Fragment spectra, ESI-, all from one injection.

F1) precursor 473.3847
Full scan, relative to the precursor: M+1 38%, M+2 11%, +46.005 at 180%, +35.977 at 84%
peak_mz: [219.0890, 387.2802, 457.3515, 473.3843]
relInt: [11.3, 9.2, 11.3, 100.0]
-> Tentative composition C27H53O6-. Another ion of the same compound would help confirm this. RT = 9.5 min

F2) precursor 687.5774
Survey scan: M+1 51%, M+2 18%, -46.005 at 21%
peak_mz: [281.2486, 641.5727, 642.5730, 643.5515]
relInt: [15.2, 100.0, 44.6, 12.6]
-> Tentative composition C40H79O8-. A better scan would help confirm this. Confidence 0.86. RT = 9.3 min.
Fragment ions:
- 281.2486: C18H33O2-
- 641.5727: C39H77O6- loss of CH2O2
- 643.5515: C38H75O7- loss of C2H4O

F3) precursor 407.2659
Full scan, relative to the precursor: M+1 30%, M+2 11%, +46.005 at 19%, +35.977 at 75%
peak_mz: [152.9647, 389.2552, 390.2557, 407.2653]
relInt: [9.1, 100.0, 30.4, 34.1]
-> Tentative composition C20H39O8-. A better scan would help confirm this. Confidence 0.79. RT = 9.4 min.
Fragment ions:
- 389.2552: C20H37O7- loss of H2O
- 407.2653: precursor

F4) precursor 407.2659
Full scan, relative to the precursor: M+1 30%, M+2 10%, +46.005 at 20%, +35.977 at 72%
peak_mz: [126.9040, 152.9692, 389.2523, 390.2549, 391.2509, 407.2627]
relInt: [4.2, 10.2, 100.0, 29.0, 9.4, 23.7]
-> Tentative composition C20H39O8-. A better scan would help confirm this. RT = 9.4 min

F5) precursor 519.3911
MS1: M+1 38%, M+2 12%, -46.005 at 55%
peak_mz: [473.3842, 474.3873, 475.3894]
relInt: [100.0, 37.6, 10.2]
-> The ion is C28H55O8-. A better scan would help confirm this. Confidence 0.92. RT = 9.6 min.
Fragment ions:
- 473.3842: C27H53O6- loss of CH2O2

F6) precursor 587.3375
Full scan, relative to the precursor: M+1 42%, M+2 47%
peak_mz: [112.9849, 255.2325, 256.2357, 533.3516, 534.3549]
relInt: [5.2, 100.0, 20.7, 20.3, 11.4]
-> Tentative formulas, best first: C31H52ClO8-, score 0.08. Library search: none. RT = 9.5 min

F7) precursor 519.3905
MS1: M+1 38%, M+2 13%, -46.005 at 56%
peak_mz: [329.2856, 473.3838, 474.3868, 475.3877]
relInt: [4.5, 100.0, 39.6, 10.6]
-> Tentative composition C28H55O8-. Confidence 0.72. RT = 9.6 min.
Fragment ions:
- 473.3838: C27H53O6- loss of CH2O2

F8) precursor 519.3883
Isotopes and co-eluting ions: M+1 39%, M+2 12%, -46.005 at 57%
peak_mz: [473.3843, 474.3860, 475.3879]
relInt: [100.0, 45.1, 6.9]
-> The ion is C28H55O8-. A better scan would help confirm this. Confidence 0.91. RT = 9.5 min.
Fragment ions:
- 473.3843: C27H53O6- loss of CH2O2

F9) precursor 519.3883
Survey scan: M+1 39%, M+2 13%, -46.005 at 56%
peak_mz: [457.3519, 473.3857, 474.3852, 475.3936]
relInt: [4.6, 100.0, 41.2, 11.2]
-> The ion is C28H55O8-. A better scan would help confirm this. Confidence 0.91. RT = 9.5 min.
Fragment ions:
- 457.3519: C26H49O6- loss of C2H6O2
- 473.3857: C27H53O6- loss of CH2O2

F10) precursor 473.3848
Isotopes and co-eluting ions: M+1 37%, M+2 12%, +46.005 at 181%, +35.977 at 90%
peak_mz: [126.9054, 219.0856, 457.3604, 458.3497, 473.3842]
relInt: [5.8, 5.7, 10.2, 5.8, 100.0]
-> Tentative composition C27H53O6-. Another ion of the same compound would help confirm this. RT = 9.4 min

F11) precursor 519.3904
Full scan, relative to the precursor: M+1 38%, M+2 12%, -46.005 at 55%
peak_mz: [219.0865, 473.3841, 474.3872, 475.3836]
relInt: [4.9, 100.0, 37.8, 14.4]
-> The ion is C28H55O8-. A better scan would help confirm this. Confidence 0.92. RT = 9.4 min.
Fragment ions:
- 473.3841: C27H53O6- loss of CH2O2

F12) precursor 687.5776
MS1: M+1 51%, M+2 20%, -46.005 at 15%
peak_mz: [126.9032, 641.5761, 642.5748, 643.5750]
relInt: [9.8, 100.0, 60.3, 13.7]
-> Reads as inorganic or metal-containing ion. Confidence 0.80. RT = 9.6 min

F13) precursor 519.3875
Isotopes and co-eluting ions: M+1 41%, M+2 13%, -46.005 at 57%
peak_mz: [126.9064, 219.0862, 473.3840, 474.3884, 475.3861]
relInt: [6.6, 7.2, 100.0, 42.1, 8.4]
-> Tentative composition C32H55O3S-. A better scan would help confirm this. Confidence 0.77. RT = 9.5 min.
Fragment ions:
- 473.3840: C31H53OS- loss of CH2O2

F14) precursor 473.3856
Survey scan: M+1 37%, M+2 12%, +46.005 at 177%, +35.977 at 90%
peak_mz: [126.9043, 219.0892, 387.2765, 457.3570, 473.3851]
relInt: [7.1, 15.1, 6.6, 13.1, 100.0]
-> Tentative composition C27H53O6-. Another ion of the same compound would help confirm this. RT = 9.4 min

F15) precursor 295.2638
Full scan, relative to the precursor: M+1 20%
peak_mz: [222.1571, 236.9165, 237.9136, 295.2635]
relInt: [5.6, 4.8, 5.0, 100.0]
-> Tentative composition C19H35O2-. RT = 9.6 min

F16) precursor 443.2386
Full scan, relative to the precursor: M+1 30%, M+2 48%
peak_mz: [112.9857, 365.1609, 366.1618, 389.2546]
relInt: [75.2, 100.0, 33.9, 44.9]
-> Tentative composition C24H40ClO3S-. Another ion of the same compound would help confirm this. Some main peaks are unassigned, so the spectrum may be mixed. RT = 9.5 min

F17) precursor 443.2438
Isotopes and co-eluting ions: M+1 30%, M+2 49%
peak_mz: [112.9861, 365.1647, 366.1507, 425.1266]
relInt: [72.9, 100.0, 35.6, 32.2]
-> The ion is C26H35O6-. A better scan would help confirm this. Some main peaks are unassigned, so the spectrum may be mixed. RT = 9.4 min

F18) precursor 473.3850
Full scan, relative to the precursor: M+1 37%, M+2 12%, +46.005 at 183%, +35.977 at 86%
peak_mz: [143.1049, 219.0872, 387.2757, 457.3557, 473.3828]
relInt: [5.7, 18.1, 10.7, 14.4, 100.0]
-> Tentative composition C27H53O6-. Another ion of the same compound would help confirm this. Confidence 0.74. RT = 9.6 min.
Fragment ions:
- 219.0872: C9H15O6-
- 387.2757: C21H39O6- loss of C6H14
- 473.3828: precursor

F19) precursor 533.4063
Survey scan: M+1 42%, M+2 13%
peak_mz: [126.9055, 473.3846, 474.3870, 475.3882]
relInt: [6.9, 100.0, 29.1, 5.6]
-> Mass differences fit C2H4O2 to 473.3846. Tentative formulas, best first: C29H57O8-, score 0.42. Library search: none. RT = 9.4 min

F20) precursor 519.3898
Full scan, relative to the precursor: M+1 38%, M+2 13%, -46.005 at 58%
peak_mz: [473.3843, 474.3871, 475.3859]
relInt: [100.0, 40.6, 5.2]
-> The ion is C28H55O8-. A better scan would help confirm this. Confidence 0.95. RT = 9.6 min.
Fragment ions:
- 473.3843: C27H53O6- loss of CH2O2

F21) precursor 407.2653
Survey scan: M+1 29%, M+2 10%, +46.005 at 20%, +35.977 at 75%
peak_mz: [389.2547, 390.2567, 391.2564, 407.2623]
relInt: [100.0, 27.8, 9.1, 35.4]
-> Tentative composition C20H39O8-. A better scan would help confirm this. Confidence 0.79. RT = 9.4 min.
Fragment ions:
- 389.2547: C20H37O7- loss of H2O
- 407.2623: precursor

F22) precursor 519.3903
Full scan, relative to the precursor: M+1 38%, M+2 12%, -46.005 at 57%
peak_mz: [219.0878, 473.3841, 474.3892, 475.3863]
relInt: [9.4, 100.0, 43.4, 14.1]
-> Tentative composition C28H55O8-. Confidence 0.72. RT = 9.4 min.
Fragment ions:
- 219.0878: C9H15O6-
- 473.3841: C27H53O6- loss of CH2O2

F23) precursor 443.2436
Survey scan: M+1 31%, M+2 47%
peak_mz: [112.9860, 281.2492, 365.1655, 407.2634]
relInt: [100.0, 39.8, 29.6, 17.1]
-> Tentative composition C26H35O6-. A better scan would help confirm this. Some main peaks are unassigned, so the spectrum may be mixed. RT = 9.4 min

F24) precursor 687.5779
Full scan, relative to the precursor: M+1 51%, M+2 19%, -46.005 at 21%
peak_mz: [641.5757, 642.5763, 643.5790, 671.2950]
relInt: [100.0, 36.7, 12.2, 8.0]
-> Reads as inorganic or metal-containing ion. Confidence 0.80. RT = 9.4 min

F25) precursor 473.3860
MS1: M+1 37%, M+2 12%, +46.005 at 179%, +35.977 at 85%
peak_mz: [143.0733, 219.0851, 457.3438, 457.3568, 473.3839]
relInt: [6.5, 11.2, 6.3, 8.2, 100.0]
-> Tentative composition C27H53O6-. Another ion of the same compound would help confirm this. RT = 9.6 min

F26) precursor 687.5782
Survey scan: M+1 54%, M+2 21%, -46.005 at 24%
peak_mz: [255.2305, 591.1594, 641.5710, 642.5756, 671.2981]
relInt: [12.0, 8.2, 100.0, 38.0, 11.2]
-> Tentative composition C40H79O8-. A better scan would help confirm this. Confidence 0.86. RT = 9.4 min.
Fragment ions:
- 641.5710: C39H77O6- loss of CH2O2

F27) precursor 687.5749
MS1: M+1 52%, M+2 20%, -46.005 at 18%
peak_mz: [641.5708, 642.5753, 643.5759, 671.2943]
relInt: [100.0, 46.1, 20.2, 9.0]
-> Reads as inorganic or metal-containing ion. Confidence 0.80. RT = 9.6 min

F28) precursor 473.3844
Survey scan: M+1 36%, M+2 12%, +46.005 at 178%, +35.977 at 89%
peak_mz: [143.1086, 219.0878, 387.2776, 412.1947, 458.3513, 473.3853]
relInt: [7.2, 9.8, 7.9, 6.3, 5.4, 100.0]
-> Tentative composition C27H53O6-. RT = 9.4 min

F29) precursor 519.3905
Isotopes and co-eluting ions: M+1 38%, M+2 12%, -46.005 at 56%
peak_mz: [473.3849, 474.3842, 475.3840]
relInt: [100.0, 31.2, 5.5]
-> Tentative composition C28H55O8-. Confidence 0.72. RT = 9.4 min.
Fragment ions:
- 473.3849: C27H53O6- loss of CH2O2

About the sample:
Instrument: Bruker timsTOF
Run type: blank
Project: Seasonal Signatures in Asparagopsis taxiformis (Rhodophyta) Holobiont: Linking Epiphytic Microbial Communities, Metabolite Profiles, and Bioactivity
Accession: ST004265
